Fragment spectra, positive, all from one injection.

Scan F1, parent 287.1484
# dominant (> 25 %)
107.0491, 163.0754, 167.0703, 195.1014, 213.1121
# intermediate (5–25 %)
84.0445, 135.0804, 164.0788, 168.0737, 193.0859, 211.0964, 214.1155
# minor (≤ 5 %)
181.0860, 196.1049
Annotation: C14H23O6+; most likely C14H22O6 as [M+H]+. No structure assigned. (p = 0.85). tR 138 s.
Structure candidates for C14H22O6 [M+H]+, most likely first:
COc1cc(CCCO)cc(OC)c1OC(CO)CO (14%)
none of these (86%)
Peak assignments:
m/z 107.0491 C7H7O+
m/z 135.0804 C9H11O+
m/z 167.0703 C9H11O3+
m/z 193.0859 C11H13O3+ (C3H10O3 lost)
m/z 195.1014 C11H15O3+ (C3H8O3 lost)
m/z 211.0964 C11H15O4+ (C3H8O2 lost)
m/z 213.1121 C11H17O4+ (C3H6O2 lost)

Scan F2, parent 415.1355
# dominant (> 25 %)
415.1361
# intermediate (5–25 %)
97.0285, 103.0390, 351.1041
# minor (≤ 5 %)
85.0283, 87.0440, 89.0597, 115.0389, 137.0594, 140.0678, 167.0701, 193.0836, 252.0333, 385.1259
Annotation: Ion formula probably C20H24NaO8+. (p = 0.83). tR 129 s.
Peak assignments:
m/z 85.0283 C4H5O2+
m/z 87.0440 C4H7O2+
m/z 89.0597 C4H9O2+
m/z 97.0285 C5H5O2+
m/z 103.0390 C4H7O3+
m/z 115.0389 C5H7O3+
m/z 167.0701 C9H11O3+
m/z 193.0836 C9H14NaO3+
m/z 351.1041 C15H20NaO8+ (C5H4 lost)
m/z 385.1259 C19H22NaO7+ (CH2O lost)
m/z 415.1361 C20H24NaO8+ (precursor)

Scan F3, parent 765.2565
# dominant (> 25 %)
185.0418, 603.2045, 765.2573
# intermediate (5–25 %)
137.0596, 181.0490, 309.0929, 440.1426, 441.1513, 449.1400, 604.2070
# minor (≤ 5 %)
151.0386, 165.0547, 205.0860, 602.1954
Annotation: [M+Na]+ of C34H46O18; probably Eleutheroside E, COc1cc(C2OCC3C(c4cc(OC)c(OC5OC(CO)C(O)C(O)C5O)c(OC)c4)OCC23)cc(OC)c1OC1OC(CO)C(O)C(O)C1O or a near isomer. Likely class: Lignan glycosides. (p = 0.82). tR 140 s.
Structure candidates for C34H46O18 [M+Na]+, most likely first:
Eleutheroside E, COc1cc(C2OCC3C(c4cc(OC)c(OC5OC(CO)C(O)C(O)C5O)c(OC)c4)OCC23)cc(OC)c1OC1OC(CO)C(O)C(O)C1O (82%)
none of these (18%)
Peak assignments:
m/z 151.0386 C8H7O3+
m/z 165.0547 C9H9O3+
m/z 181.0490 C9H9O4+
m/z 185.0418 C6H10NaO5+
m/z 205.0860 C12H13O3+
m/z 309.0929 C13H18NaO7+
m/z 440.1426 C22H25NaO8+•
m/z 441.1513 C22H26NaO8+
m/z 449.1400 C20H26NaO10+
m/z 603.2045 C28H36NaO13+
m/z 765.2573 C34H46NaO18+ (precursor)

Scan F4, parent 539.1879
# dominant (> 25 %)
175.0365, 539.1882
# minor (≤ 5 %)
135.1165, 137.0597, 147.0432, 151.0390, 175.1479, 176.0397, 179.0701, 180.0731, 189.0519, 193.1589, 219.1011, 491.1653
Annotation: Ion formula probably C27H32NaO10+. (p = 0.67). tR 133 s.
Structure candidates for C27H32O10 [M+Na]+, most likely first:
COc1cc(C(O)C(CO)Oc2ccc(C(O)C(CO)c3ccc(O)c(OC)c3)cc2OC)ccc1O (29%)
none of these (71%)
Peak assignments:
m/z 175.0365 C8H8NaO3+
m/z 179.0701 C10H11O3+
m/z 219.1011 C13H15O3+
m/z 539.1882 C27H32NaO10+ (precursor)

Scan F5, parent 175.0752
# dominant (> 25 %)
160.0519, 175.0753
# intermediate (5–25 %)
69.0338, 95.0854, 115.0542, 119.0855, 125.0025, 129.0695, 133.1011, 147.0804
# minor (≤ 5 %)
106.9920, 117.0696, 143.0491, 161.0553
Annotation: Ion formula C11H11O2+; adduct and structure open. (p = 1.00). tR 133 s.
Structure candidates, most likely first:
Dehydrozingerone, COc1cc(C=CC(C)=O)ccc1O as [M+H-H2O]+ (27%)
8-Methoxynaphthalene-1-ol, COc1cccc2cccc(O)c12 as [M+H]+ (6%)
none of these (67%)
Peak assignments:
m/z 69.0338 C4H5O+
m/z 115.0542 C9H7+ (C2H4O2 lost)
m/z 117.0696 C9H9+ (C2H2O2 lost)
m/z 119.0855 C9H11+ (C2O2 lost)
m/z 129.0695 C10H9+ (CH2O2 lost)
m/z 143.0491 C10H7O+ (CH4O lost)
m/z 147.0804 C10H11O+ (CO lost)
m/z 160.0519 C10H8O2+•
m/z 175.0753 C11H11O2+ (precursor)

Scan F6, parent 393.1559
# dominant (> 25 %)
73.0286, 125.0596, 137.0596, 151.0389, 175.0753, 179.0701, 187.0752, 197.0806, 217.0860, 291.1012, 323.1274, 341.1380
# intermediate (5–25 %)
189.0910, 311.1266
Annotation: Ion formula probably C20H25O8+. (p = 0.68). tR 130 s.
Peak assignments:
m/z 73.0286 C3H5O2+
m/z 125.0596 C7H9O2+
m/z 151.0389 C8H7O3+
m/z 175.0753 C11H11O2+
m/z 179.0701 C10H11O3+
m/z 187.0752 C12H11O2+
m/z 189.0910 C12H13O2+
m/z 197.0806 C10H13O4+
m/z 217.0860 C13H13O3+
m/z 291.1012 C19H15O3+
m/z 311.1266 C19H19O4+ (CH6O4 lost)

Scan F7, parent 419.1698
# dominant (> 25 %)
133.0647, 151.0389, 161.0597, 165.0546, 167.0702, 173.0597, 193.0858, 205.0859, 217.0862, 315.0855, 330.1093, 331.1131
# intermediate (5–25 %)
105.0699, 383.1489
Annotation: Tentatively syringaresinol, COc1cc(C2OCC3C(c4cc(OC)c(O)c(OC)c4)OCC23)cc(OC)c1O or a related isomer (C22H26O8, [M+H]+). (p = 0.67). tR 140 s.
Structure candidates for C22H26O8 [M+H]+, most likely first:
syringaresinol, COc1cc(C2OCC3C(c4cc(OC)c(O)c(OC)c4)OCC23)cc(OC)c1O (25%)
none of these (75%)
Peak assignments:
m/z 105.0699 C8H9+
m/z 133.0647 C9H9O+
m/z 151.0389 C8H7O3+
m/z 161.0597 C10H9O2+
m/z 165.0546 C9H9O3+
m/z 167.0702 C9H11O3+
m/z 173.0597 C11H9O2+
m/z 193.0858 C11H13O3+
m/z 205.0859 C12H13O3+
m/z 217.0862 C13H13O3+
m/z 315.0855 C17H15O6+
m/z 330.1093 C18H18O6+•
m/z 383.1489 C22H23O6+ (2 H2O lost)

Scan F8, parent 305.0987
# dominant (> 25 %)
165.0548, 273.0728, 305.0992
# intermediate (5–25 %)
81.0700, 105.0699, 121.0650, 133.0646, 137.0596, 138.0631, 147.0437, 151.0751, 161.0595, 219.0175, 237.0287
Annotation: Ion formula probably C14H18NaO6+. (p = 0.83). tR 146 s.
Peak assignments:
m/z 81.0700 C6H9+
m/z 105.0699 C8H9+
m/z 133.0646 C9H9O+
m/z 147.0437 C9H7O2+
m/z 151.0751 C9H11O2+
m/z 161.0595 C10H9O2+
m/z 165.0548 C9H9O3+
m/z 273.0728 C13H14NaO5+ (CH4O lost)
m/z 305.0992 C14H18NaO6+ (precursor)

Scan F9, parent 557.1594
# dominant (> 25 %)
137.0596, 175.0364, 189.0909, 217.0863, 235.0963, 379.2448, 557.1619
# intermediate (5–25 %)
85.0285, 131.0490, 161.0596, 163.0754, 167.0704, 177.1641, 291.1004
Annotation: C26H30NaO12+; most likely C26H30O12 as [M+Na]+. No structure assigned. This ion alone may not settle the call. (p = 0.75). tR 143 s.
Peak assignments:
m/z 85.0285 C4H5O2+
m/z 131.0490 C9H7O+
m/z 161.0596 C10H9O2+
m/z 163.0754 C10H11O2+
m/z 167.0704 C9H11O3+
m/z 175.0364 C8H8NaO3+
m/z 177.1641 C13H21+
m/z 189.0909 C12H13O2+
m/z 217.0863 C13H13O3+
m/z 235.0963 C13H15O4+
m/z 557.1619 C26H30NaO12+ (precursor)

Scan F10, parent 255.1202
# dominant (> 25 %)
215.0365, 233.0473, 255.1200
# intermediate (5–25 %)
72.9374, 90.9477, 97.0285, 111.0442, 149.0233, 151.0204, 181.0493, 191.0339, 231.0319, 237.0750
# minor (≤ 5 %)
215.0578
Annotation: Reads as inorganic or metal-containing ion. This scan alone may not settle the call. (p = 0.78). tR 143 s.

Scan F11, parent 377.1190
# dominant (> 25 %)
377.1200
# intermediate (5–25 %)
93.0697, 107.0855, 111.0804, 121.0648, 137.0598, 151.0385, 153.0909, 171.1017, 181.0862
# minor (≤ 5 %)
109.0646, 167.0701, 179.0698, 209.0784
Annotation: Tentative formulas, best first: C14H21N2O10+ (score 0.69, explains 96%); C15H25N2O5S2+ (score 0.12, explains 100%). The first would be C14H20N2O10 as [M+H]+. Assuming C14H21N2O10+: peaks explained: 181.0862 C10H13O3+, 179.0698 C10H11O3+, 171.1017 C9H15O3+, 167.0701 C9H11O3+, 153.0909 C9H13O2+, 151.0385 C8H7O3+, 111.0804 C7H11O+, 109.0646 C7H9O+, 107.0855 C8H11+, 93.0697 C7H9+. tR 144 s.

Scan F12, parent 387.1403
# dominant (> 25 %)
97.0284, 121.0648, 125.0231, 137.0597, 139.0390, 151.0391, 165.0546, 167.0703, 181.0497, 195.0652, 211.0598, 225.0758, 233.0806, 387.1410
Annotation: Ion formula probably C19H24NaO7+. This ion alone may not settle the call. (p = 0.56). tR 144 s.
Peak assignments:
m/z 97.0284 C5H5O2+
m/z 125.0231 C6H5O3+
m/z 139.0390 C7H7O3+
m/z 151.0391 C8H7O3+
m/z 165.0546 C9H9O3+
m/z 167.0703 C9H11O3+
m/z 181.0497 C9H9O4+
m/z 195.0652 C10H11O4+
m/z 211.0598 C10H11O5+
m/z 225.0758 C11H13O5+
m/z 233.0806 C13H13O4+
m/z 387.1410 C19H24NaO7+ (precursor)

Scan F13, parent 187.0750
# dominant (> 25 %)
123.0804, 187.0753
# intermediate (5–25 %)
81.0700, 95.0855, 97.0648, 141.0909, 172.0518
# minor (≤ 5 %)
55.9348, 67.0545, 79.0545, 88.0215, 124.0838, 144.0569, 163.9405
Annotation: Ion formula probably C12H11O2+. tR 133 s.

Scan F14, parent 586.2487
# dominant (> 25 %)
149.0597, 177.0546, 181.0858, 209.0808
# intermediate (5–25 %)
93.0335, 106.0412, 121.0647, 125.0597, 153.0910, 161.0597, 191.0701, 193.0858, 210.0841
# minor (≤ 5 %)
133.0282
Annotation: Tentatively Citrusin B, COc1cc(C(O)C(CO)Oc2c(OC)cc(C=CCO)cc2OC)ccc1OC1OC(CO)C(O)C(O)C1O or a related isomer (C27H36O13, [M+NH4]+). (p = 0.52). tR 139 s.
Structure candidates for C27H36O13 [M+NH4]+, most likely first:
Citrusin B, COc1cc(C(O)C(CO)Oc2c(OC)cc(C=CCO)cc2OC)ccc1OC1OC(CO)C(O)C(O)C1O (30%)
Guaiacylglycerol beta-sinapyl ether 7-O-glucoside, COc1cc(C(OC2OC(CO)C(O)C(O)C2O)C(CO)Oc2c(OC)cc(C=CCO)cc2OC)ccc1O (11%)
COc1cc(C(O)C(CO)Oc2c(OC)cc(C=CCOC3OC(CO)C(O)C(O)C3O)cc2OC)ccc1O (3%)
none of these (56%)
Peak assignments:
m/z 93.0335 C6H5O+
m/z 125.0597 C7H9O2+
m/z 149.0597 C9H9O2+
m/z 153.0910 C9H13O2+
m/z 161.0597 C10H9O2+
m/z 177.0546 C10H9O3+
m/z 181.0858 C10H13O3+
m/z 191.0701 C11H11O3+
m/z 193.0858 C11H13O3+
m/z 209.0808 C11H13O4+

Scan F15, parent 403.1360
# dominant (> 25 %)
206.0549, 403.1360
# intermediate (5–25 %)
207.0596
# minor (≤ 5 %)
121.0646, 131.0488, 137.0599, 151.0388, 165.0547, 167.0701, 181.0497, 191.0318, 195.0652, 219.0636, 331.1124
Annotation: Tentatively COc1cc(C(O)C(CO)Oc2c(OC)cc(CO)cc2OC)ccc1O or a related isomer (C19H24O8, [M+Na]+). Likely class: Dibenzylbutane lignans. (p = 0.52). tR 145 s.
Structure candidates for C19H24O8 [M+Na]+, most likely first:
COc1cc(C(O)C(CO)Oc2c(OC)cc(CO)cc2OC)ccc1O (39%)
none of these (61%)
Peak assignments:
m/z 151.0388 C8H7O3+
m/z 165.0547 C9H9O3+
m/z 167.0701 C9H11O3+
m/z 181.0497 C9H9O4+
m/z 206.0549 C9H11NaO4+•
m/z 403.1360 C19H24NaO8+ (precursor)

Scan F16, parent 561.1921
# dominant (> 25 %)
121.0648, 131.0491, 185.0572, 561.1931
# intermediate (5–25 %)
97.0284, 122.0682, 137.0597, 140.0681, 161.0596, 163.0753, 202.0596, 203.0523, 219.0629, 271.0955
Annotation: Tentatively COc1ccc(C(OC2OC(CO)C(O)C(O)C2O)C(CO)Oc2ccc(C=CCO)cc2OC)cc1O or a related isomer (C26H34O12, [M+Na]+). (p = 0.58). tR 133 s.
Structure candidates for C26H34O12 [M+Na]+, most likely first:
COc1ccc(C(OC2OC(CO)C(O)C(O)C2O)C(CO)Oc2ccc(C=CCO)cc2OC)cc1O (42%)
none of these (58%)
Peak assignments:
m/z 97.0284 C5H5O2+
m/z 131.0491 C9H7O+
m/z 161.0596 C10H9O2+
m/z 163.0753 C10H11O2+
m/z 185.0572 C10H10NaO2+
m/z 202.0596 C10H11NaO3+•
m/z 203.0523 C6H12NaO6+
m/z 219.0629 C10H12NaO4+
m/z 271.0955 C16H15O4+
m/z 561.1931 C26H34NaO12+ (precursor)

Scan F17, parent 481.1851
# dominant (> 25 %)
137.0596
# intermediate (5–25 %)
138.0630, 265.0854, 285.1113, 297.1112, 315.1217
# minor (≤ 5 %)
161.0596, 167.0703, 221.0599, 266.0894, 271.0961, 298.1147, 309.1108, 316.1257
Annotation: Ion formula probably C27H29O8+. (p = 0.86). tR 133 s.
Peak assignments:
m/z 161.0596 C10H9O2+
m/z 265.0854 C17H13O3+
m/z 285.1113 C17H17O4+
m/z 297.1112 C18H17O4+
m/z 315.1217 C18H19O5+

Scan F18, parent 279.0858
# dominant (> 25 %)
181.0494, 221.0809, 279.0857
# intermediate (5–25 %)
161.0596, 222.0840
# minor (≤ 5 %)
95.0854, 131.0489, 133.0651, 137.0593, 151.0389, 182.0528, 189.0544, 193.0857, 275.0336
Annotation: Tentative formulas, best first: C14H15O6+ (score 0.78, explains 85%). The first would be C14H14O6 as [M+H]+. Assuming C14H15O6+: fragments: 221.0809 C12H13O4+, 193.0857 C11H13O3+, 189.0544 C11H9O3+, 181.0494 C9H9O4+, 161.0596 C10H9O2+, 151.0389 C8H7O3+, 133.0651 C9H9O+, 131.0489 C9H7O+, 95.0854 C7H11+. tR 131 s.

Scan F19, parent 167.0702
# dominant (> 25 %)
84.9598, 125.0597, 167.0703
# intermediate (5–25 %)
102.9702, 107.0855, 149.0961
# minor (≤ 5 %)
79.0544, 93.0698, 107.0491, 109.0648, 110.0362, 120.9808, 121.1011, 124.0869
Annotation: C9H11O3+; most likely C9H10O3 as [M+H]+. No structure assigned. tR 142 s.

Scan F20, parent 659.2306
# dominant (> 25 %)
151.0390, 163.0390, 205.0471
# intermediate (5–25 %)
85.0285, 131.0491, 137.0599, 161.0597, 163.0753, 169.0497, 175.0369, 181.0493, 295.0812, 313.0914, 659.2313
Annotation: Tentative formulas, best first: C31H40NaO14+ (score 0.12, explains 96%). Fragments with one fitting formula: 85.0285 C4H5O2+. tR 130 s.

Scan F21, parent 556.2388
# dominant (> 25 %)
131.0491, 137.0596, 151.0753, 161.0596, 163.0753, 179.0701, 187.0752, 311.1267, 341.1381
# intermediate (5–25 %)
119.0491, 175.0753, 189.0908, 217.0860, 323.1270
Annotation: Tentatively COc1cc(C(OC2OC(CO)C(O)C(O)C2O)C(CO)Oc2ccc(C=CCO)cc2OC)ccc1O or a related isomer (C26H34O12, [M+NH4]+). (p = 0.53). tR 132 s.
Structure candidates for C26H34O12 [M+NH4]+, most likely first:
Citrusin A, COc1cc(C=CCO)ccc1OC(CO)C(O)c1ccc(OC2OC(CO)C(O)C(O)C2O)c(OC)c1 (30%)
COc1ccc(C(OC2OC(CO)C(O)C(O)C2O)C(CO)Oc2ccc(C=CCO)cc2OC)cc1O (13%)
COc1cc(C(OC2OC(CO)C(O)C(O)C2O)C(CO)Oc2ccc(C=CCO)cc2OC)ccc1O (11%)
COc1cc(C(O)C(CO)Oc2ccc(C=CCOC3OC(CO)C(O)C(O)C3O)cc2OC)ccc1O (7%)
COc1cc(C(O)C(COC2OC(CO)C(O)C(O)C2O)Oc2ccc(C=CCO)cc2OC)ccc1O (7%)
none of these (32%)
Peak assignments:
m/z 119.0491 C8H7O+
m/z 131.0491 C9H7O+
m/z 151.0753 C9H11O2+
m/z 161.0596 C10H9O2+
m/z 163.0753 C10H11O2+
m/z 175.0753 C11H11O2+
m/z 179.0701 C10H11O3+
m/z 187.0752 C12H11O2+
m/z 189.0908 C12H13O2+
m/z 217.0860 C13H13O3+

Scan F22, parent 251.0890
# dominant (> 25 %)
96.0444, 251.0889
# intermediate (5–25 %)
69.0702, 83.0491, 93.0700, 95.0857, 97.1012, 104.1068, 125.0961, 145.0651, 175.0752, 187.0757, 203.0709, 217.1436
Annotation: Ion formula probably C11H16NaO5+. This ion alone may not settle the call. tR 137 s.

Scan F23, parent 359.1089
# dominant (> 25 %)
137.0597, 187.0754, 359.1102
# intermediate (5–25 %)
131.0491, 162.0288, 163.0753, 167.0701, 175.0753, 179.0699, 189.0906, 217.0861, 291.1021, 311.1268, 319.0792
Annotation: Tentative formulas, best first: C17H20NaO7+ (score 0.26, explains 85%). tR 130 s.

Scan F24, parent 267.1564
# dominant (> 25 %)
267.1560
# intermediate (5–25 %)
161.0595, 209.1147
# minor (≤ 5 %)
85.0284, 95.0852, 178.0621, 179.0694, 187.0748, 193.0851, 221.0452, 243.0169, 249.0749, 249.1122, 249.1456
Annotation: Mass differences fit H2O to 249.1456. Fragments with one fitting formula: 95.0852 C7H11+, 85.0284 C4H5O2+. tR 130 s.

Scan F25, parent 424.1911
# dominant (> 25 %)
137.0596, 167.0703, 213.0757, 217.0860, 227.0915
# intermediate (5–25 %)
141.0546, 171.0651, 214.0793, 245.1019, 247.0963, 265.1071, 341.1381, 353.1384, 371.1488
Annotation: Fragments with one fitting formula: 141.0546 C7H9O3+. tR 138 s.

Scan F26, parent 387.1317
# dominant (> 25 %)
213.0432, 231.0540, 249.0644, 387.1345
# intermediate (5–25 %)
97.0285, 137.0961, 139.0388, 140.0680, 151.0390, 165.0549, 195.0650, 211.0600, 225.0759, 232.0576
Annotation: Fragments with one fitting formula: 139.0388 C7H7O3+, 137.0961 C9H13O+, 97.0285 C5H5O2+. tR 139 s.

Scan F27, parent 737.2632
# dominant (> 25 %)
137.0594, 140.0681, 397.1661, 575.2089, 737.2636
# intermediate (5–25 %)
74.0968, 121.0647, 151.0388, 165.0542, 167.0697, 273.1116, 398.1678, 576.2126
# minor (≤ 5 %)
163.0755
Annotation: C33H46NaO17+; most likely C33H46O17 as [M+Na]+. No structure assigned. This ion alone may not settle the call. (p = 0.92). tR 140 s.
Peak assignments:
m/z 151.0388 C8H7O3+
m/z 163.0755 C10H11O2+
m/z 165.0542 C9H9O3+
m/z 167.0697 C9H11O3+
m/z 273.1116 C16H17O4+
m/z 575.2089 C27H36NaO12+
m/z 737.2636 C33H46NaO17+ (precursor)

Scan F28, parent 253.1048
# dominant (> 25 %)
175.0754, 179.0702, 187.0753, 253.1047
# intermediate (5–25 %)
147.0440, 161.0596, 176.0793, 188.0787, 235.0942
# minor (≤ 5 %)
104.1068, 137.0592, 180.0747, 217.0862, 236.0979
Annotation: Ion formula probably C11H18NaO5+. This ion alone may not settle the call. (p = 0.89). tR 131 s.
Peak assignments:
m/z 147.0440 C9H7O2+
m/z 161.0596 C10H9O2+ (CH9NaO3 lost)
m/z 175.0754 C11H11O2+ (H7NaO3 lost)
m/z 179.0702 C10H11O3+ (CH7NaO2 lost)
m/z 235.0942 C11H16NaO4+ (H2O lost)
m/z 253.1047 C11H18NaO5+ (precursor)

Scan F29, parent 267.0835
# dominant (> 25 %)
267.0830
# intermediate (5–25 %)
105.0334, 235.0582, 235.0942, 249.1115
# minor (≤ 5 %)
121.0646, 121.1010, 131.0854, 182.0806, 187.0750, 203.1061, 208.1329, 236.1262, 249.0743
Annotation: Ion formula probably C11H16NaO6+. tR 145 s.

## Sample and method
Source: Mus musculus
Mass spectrometer: Q Exactive
Preparation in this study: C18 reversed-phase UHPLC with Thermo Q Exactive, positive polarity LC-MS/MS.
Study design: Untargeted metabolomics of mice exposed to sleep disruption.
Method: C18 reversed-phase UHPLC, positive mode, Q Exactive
Strain: C57BL/6N
Treatment: sleep disruption (group not specified)
Study: ONR MouseStudy
Keywords: Sleep disruption
MassIVE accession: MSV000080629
